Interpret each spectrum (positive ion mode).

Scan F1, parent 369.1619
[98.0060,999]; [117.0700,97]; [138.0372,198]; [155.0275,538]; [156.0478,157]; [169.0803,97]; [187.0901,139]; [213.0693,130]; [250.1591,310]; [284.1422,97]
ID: By mass alone: 117.0700 C9H9+. No formula scored well. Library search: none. Elutes at 5.3 min.

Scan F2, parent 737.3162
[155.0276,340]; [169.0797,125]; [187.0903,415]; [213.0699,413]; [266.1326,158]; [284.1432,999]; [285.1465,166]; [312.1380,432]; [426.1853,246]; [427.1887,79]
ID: [M+H]+ of C37H48N6O6S2; best candidate, uncertain: Hydroxy Ritonavir, CC(C)C(NC(=O)N(C)Cc1csc(C(C)(C)O)n1)C(=O)NC(Cc1ccccc1)CC(O)C(Cc1ccccc1)NC(=O)OCc1cncs1. Likely class: Carboxylic acids and derivatives. (p = 0.67). Elutes at 5.3 min.
Candidates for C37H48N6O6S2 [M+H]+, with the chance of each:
- Hydroxy Ritonavir, CC(C)C(NC(=O)N(C)Cc1csc(C(C)(C)O)n1)C(=O)NC(Cc1ccccc1)CC(O)C(Cc1ccccc1)NC(=O)OCc1cncs1 0.67
- none of these 0.33
Fragment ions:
- 155.0276 C6H7N2OS+
- 169.0797 C8H13N2S+
- 187.0903 C8H15N2OS+
- 266.1326 C13H20N3OS+

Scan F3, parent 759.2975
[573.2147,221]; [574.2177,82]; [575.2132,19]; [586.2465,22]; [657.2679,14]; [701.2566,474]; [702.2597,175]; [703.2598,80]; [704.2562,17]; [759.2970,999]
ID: [M+Na]+ of C37H48N6O6S2; best candidate, uncertain: Hydroxy Ritonavir, CC(C)C(NC(=O)N(C)Cc1csc(C(C)(C)O)n1)C(=O)NC(Cc1ccccc1)CC(O)C(Cc1ccccc1)NC(=O)OCc1cncs1. Likely class: Carboxylic acids and derivatives. (p = 0.57). Elutes at 5.3 min.
Candidates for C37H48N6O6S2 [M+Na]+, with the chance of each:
- Hydroxy Ritonavir, CC(C)C(NC(=O)N(C)Cc1csc(C(C)(C)O)n1)C(=O)NC(Cc1ccccc1)CC(O)C(Cc1ccccc1)NC(=O)OCc1cncs1 0.57
- none of these 0.43

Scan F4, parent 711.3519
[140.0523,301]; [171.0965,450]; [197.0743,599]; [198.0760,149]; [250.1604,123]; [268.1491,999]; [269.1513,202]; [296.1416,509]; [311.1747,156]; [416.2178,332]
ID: C36H51N6O7S+; most likely C36H50N6O7S as [M+H]+. No structure assigned. Likely class: Carboxylic acids and derivatives. (p = 0.82). Elutes at 5.4 min.
Fragment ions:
- 140.0523 C7H10NS+
- 197.0743 C9H13N2OS+

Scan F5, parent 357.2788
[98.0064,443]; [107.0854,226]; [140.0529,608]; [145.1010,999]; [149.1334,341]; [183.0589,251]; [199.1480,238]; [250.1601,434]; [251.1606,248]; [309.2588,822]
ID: By mass alone: 145.1010 C11H13+, 107.0854 C8H11+. No formula scored well. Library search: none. Elutes at 5.6 min.

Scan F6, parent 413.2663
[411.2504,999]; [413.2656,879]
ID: Composition C24H38NaO4+; not identified further. Elutes at 5.7 min.

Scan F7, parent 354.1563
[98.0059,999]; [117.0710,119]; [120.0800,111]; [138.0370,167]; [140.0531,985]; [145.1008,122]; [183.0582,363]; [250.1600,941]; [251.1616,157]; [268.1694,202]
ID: By mass alone: 145.1008 C11H13+. No formula scored well. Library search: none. Elutes at 5.7 min.

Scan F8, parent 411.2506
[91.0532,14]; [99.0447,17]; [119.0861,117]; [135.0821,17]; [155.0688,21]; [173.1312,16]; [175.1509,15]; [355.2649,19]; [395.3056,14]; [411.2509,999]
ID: Ion formula probably C24H36NaO4+. A better scan would help confirm this. (p = 0.88). Elutes at 5.7 min.
Fragment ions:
- 99.0447 C5H7O2+
- 119.0861 C9H11+
- 155.0688 C6H12NaO3+
- 411.2509 precursor

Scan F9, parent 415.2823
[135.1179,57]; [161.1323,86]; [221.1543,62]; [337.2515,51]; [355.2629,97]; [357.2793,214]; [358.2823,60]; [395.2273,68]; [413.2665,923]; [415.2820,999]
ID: Composition C24H40NaO4+; not identified further. Elutes at 5.9 min.

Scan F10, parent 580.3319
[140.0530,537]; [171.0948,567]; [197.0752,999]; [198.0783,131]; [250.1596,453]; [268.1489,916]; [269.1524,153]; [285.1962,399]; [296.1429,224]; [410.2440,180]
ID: [M+H]+ of C32H45N5O3S; a weak lead is CC(C)c1nc(CN(C)C(=O)NC(C(=O)NC(Cc2ccccc2)CC(O)C(N)Cc2ccccc2)C(C)C)cs1 or something close to it. Likely class: Carboxylic acids and derivatives. (p = 0.52). Elutes at 6.0 min.
Candidates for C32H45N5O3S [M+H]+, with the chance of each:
- CC(C)c1nc(CN(C)C(=O)NC(C(=O)NC(Cc2ccccc2)CC(O)C(N)Cc2ccccc2)C(C)C)cs1 0.46
- none of these 0.54
Fragment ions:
- 140.0530 C7H10NS+
- 171.0948 C8H15N2S+
- 197.0752 C9H13N2OS+
- 268.1489 C13H22N3OS+
- 285.1962 C18H25N2O+
- 410.2440 C24H32N3O3+ (C8H14N2S lost)

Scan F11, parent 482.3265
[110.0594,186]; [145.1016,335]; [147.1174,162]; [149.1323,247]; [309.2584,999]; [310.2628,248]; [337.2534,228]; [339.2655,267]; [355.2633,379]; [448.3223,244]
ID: C30H44NO4+; most likely C30H43NO4 as [M+H]+. No structure assigned. Likely class: Steroids and steroid derivatives. (p = 0.74). Elutes at 6.2 min.
Candidates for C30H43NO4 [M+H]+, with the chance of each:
- CC(CCC(=O)Nc1ccccc1O)C1CCC2C3CCC4CC(O)CCC4(C)C3CC(=O)C12C (in silico) 0.07
- CC(CCC(=O)Nc1ccc(O)cc1)C1CCC2C3CCC4CC(O)CCC4(C)C3CC(=O)C12C (in silico) 0.06
- none of these 0.87
Fragment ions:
- 110.0594 C6H8NO+
- 145.1016 C11H13+
- 147.1174 C11H15+
- 149.1323 C11H17+
- 309.2584 C23H33+ (C7H11NO4 lost)
- 337.2534 C24H33O+ (C6H11NO3 lost)
- 355.2633 C24H35O2+ (C6H9NO2 lost)

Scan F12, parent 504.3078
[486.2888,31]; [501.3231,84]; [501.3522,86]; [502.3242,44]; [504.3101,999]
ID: Ion formula probably C30H43NNaO4+. This ion alone may not settle the call. Elutes at 6.3 min.

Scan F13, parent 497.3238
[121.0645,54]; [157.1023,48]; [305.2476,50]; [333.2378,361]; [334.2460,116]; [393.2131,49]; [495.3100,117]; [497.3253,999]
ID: Ion formula probably C29H46NaO5+. This ion alone may not settle the call. Elutes at 6.4 min.

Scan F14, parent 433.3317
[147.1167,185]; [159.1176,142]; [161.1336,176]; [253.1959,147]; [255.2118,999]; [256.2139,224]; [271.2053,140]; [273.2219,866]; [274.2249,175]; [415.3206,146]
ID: [M+H]+ of C27H44O4; a weak lead is Barbourgenin, CC1C2C(CC3C4CCC5CC(O)CCC5(C)C4CCC32C)OC12CCC(CO)CO2 or something close to it. (p = 0.50). Elutes at 6.6 min.
Fragment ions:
- 147.1167 C11H15+
- 159.1176 C12H15+
- 255.2118 C19H27+ (C8H18O4 lost)
- 271.2053 C19H27O+ (C8H18O3 lost)
- 273.2219 C19H29O+ (C8H16O3 lost)
- 415.3206 C27H43O3+ (H2O lost)

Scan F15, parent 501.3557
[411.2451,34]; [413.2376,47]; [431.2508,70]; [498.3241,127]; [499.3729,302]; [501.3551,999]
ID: Composition C29H50NaO5+; not identified further. This ion alone may not settle the call. Elutes at 6.7 min.

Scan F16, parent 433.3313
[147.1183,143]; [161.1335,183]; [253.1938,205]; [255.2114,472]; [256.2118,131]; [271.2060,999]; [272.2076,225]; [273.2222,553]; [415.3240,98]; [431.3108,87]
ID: [M+H]+ of C27H44O4; a weak lead is Gitogenin, CC1CCC2(OC1)OC1CC3C4CCC5CC(O)C(O)CC5(C)C4CCC3(C)C1C2C or something close to it. A better scan would help confirm this. (p = 0.50). Elutes at 6.7 min.
Candidates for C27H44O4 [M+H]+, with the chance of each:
- Gitogenin, CC1CCC2(OC1)OC1CC3C4CCC5CC(O)C(O)CC5(C)C4CCC3(C)C1C2C 0.35
- Rockogenin, CC1CCC2(OC1)OC1CC3C4CCC5CC(O)CCC5(C)C4CC(O)C3(C)C1C2C 0.06
- Chlorogenin, CC1CCC2(OC1)OC1CC3C4CC(O)C5CC(O)CCC5(C)C4CCC3(C)C1C2C 0.05
- 5beta-spirostan-1beta,3alpha-diol, CC1CCC2(OC1)OC1CC3C4CCC5CC(O)CC(O)C5(C)C4CCC3(C)C1C2C 0.04
- none of these 0.50
Fragment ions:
- 161.1335 C12H17+
- 255.2114 C19H27+ (C8H18O4 lost)
- 271.2060 C19H27O+ (C8H18O3 lost)
- 273.2222 C19H29O+ (C8H16O3 lost)

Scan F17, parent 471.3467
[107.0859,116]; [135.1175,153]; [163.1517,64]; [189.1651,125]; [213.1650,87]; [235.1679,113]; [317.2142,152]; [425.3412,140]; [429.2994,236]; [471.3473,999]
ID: C30H47O4+; most likely C30H46O4 as [M+H]+. No structure assigned. Elutes at 6.8 min.

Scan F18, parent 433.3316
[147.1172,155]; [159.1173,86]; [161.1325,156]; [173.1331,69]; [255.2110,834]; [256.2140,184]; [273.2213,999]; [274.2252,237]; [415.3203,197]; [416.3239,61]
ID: [M+H]+ of C27H44O4; a weak lead is Barbourgenin, CC1C2C(CC3C4CCC5CC(O)CCC5(C)C4CCC32C)OC12CCC(CO)CO2 or something close to it. (p = 0.50). Elutes at 6.9 min.
Fragment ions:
- 147.1172 C11H15+
- 159.1173 C12H15+
- 161.1325 C12H17+
- 173.1331 C13H17+
- 255.2110 C19H27+ (C8H18O4 lost)
- 273.2213 C19H29O+ (C8H16O3 lost)
- 415.3203 C27H43O3+ (H2O lost)

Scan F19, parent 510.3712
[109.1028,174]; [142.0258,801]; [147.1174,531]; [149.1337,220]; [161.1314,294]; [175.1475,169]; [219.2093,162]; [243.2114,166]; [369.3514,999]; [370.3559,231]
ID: [M+H]+ of C29H52NO4P; best candidate, uncertain: CC(C)CCCC(C)C1CCC2C3CC=C4CC(OP(=O)(O)OCCN)CCC4(C)C3CCC12C. Likely class: Steroids and steroid derivatives. (p = 0.56). Elutes at 7.9 min.
Candidates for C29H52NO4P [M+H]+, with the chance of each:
- CC(C)CCCC(C)C1CCC2C3CC=C4CC(OP(=O)(O)OCCN)CCC4(C)C3CCC12C 0.56
- CC(C)CCCC(C)C1CCC2C3CC=C4CC(NCCOP(=O)(O)O)CCC4(C)C3CCC12C (in silico) 0.04
- none of these 0.40
Fragment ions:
- 142.0258 C2H9NO4P+
- 147.1174 C11H15+
- 175.1475 C13H19+
- 243.2114 C18H27+
- 369.3514 C27H45+ (C2H8NO4P lost)

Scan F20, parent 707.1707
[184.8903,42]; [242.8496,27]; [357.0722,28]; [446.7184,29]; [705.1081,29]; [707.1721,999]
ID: Likely siloxane background ion. A better scan would help confirm this. (p = 0.93). Elutes at 9.3 min.

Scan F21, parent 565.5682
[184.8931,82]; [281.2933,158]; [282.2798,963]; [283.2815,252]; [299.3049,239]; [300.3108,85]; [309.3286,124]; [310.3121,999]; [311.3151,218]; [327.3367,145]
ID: Ion formula probably C36H73N2O2+. This spectrum alone may not be enough to confirm it. (p = 0.82). Elutes at 9.4 min.
Candidates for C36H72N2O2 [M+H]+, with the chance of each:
- N-[2-(hexadecanoylamino)ethyl]octadecanamide, CCCCCCCCCCCCCCCCCC(=O)NCCNC(=O)CCCCCCCCCCCCCCC 0.11
- CCCCCCCCCCCCCCCC(=O)NCCN(CC)C(=O)CCCCCCCCCCCCCCC (in silico) 0.05
- none of these 0.84
Fragment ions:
- 282.2798 C18H36NO+
- 299.3049 C18H39N2O+
- 310.3121 C20H40NO+
- 327.3367 C20H43N2O+

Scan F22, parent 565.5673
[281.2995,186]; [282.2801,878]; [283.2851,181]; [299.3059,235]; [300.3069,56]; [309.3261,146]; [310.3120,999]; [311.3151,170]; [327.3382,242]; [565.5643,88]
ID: [M+H]+ of C36H72N2O2; probably N-[2-(hexadecanoylamino)ethyl]octadecanamide, CCCCCCCCCCCCCCCCCC(=O)NCCNC(=O)CCCCCCCCCCCCCCC or a near isomer. Likely class: Fatty Acyls. (p = 0.73). Elutes at 9.4 min.
Candidates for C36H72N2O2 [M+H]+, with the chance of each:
- N-[2-(hexadecanoylamino)ethyl]octadecanamide, CCCCCCCCCCCCCCCCCC(=O)NCCNC(=O)CCCCCCCCCCCCCCC 0.73
- none of these 0.27
Fragment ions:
- 282.2801 C18H36NO+
- 299.3059 C18H39N2O+
- 309.3261 C20H41N2+
- 310.3120 C20H40NO+
- 327.3382 C20H43N2O+
- 565.5643 precursor

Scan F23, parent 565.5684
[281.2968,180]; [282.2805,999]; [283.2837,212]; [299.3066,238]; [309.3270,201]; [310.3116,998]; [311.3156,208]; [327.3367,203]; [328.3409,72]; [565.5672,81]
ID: [M+H]+ of C36H72N2O2; probably N-[2-(hexadecanoylamino)ethyl]octadecanamide, CCCCCCCCCCCCCCCCCC(=O)NCCNC(=O)CCCCCCCCCCCCCCC or a near isomer. Likely class: Fatty Acyls. (p = 0.73). Elutes at 9.5 min.
Candidates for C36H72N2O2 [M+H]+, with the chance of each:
- N-[2-(hexadecanoylamino)ethyl]octadecanamide, CCCCCCCCCCCCCCCCCC(=O)NCCNC(=O)CCCCCCCCCCCCCCC 0.73
- none of these 0.27
Fragment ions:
- 282.2805 C18H36NO+
- 299.3066 C18H39N2O+
- 309.3270 C20H41N2+
- 310.3116 C20H40NO+
- 327.3367 C20H43N2O+
- 565.5672 precursor

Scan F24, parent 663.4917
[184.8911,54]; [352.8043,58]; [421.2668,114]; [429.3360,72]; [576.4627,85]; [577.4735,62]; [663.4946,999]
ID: Ion formula probably C36H68N2NaO7+. (p = 0.55). Elutes at 9.8 min.
Candidates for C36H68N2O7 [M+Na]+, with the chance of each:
- CC(C)CCCCCCCCCCCC(=O)OC(CCCCCCCCCCC(C)C)CC(=O)NCC(=O)NC(CO)C(=O)O 0.38
- none of these 0.62
Fragment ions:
- 421.2668 C21H38N2NaO5+
- 429.3360 C26H46NaO3+
- 663.4946 precursor

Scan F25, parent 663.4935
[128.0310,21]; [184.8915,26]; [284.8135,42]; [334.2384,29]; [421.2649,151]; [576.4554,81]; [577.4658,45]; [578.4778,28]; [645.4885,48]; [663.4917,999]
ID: Composition C36H68N2NaO7+; not identified further. A better scan would help confirm this. Elutes at 9.8 min.

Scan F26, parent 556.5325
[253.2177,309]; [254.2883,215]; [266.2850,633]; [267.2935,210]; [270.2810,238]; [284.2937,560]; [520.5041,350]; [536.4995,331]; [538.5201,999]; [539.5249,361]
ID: Composition C34H70NO4+; not identified further. A better scan would help confirm this. Elutes at 10.1 min.

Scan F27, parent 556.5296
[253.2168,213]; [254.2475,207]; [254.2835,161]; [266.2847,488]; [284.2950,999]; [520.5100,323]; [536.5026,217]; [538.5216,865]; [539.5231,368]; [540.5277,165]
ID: Probably Cer 34:0;O3, C34H69NO4, as [M+H]+. (p = 0.85). Elutes at 10.1 min.
Fragment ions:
- 253.2168 C16H29O2+
- 254.2475 C16H32NO+
- 254.2835 C17H36N+
- 266.2847 C18H36N+
- 284.2950 C18H38NO+
- 520.5100 C34H66NO2+ (2 H2O lost)
- 538.5216 C34H68NO3+ (H2O lost)

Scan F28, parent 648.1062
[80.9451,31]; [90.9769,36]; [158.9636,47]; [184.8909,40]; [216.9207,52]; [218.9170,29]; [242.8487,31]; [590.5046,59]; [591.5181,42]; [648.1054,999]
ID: Likely inorganic or metal-containing ion. (p = 0.65). Elutes at 10.2 min.

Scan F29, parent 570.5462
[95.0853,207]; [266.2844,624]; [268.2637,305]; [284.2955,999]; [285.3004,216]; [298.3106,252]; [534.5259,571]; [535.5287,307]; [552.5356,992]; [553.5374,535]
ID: A weak lead: Cer 35:0;O3, C35H71NO4, [M+H]+. (p = 0.50). Elutes at 10.4 min.
Fragment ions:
- 95.0853 C7H11+
- 266.2844 C18H36N+
- 268.2637 C17H34NO+
- 284.2955 C18H38NO+
- 298.3106 C19H40NO+
- 534.5259 C35H68NO2+ (2 H2O lost)
- 552.5356 C35H70NO3+ (H2O lost)

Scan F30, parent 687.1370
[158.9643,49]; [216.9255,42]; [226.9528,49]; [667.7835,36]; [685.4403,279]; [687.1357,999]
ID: Likely inorganic or metal-containing ion. A better scan would help confirm this. (p = 0.78). Elutes at 10.6 min.

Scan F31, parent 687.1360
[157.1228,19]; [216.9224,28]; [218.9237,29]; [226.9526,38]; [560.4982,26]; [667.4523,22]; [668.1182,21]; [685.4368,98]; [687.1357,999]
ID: Likely inorganic or metal-containing ion. A better scan would help confirm this. (p = 0.78). Elutes at 10.6 min.

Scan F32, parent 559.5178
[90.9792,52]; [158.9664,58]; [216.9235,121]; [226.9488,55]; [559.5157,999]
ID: Likely inorganic or metal-containing ion. (p = 0.80). Elutes at 10.6 min.

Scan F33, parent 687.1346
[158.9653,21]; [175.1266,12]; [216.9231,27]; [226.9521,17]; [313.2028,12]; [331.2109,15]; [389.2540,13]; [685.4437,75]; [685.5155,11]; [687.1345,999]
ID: Likely inorganic or metal-containing ion. A better scan would help confirm this. (p = 0.78). Elutes at 10.6 min.

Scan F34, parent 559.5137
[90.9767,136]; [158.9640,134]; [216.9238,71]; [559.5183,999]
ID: Likely inorganic or metal-containing ion. A better scan would help confirm this. (p = 0.73). Elutes at 10.7 min.

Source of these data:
Source: Homo sapiens
MS platform: maXis
Preparation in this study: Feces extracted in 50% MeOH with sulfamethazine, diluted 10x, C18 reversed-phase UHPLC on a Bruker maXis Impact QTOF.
Material: feces
Extract: 50% methanol
Clinical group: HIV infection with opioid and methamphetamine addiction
Treatment: no buffer
Method: C18 RP-UHPLC, Bruker maXis Impact
Study: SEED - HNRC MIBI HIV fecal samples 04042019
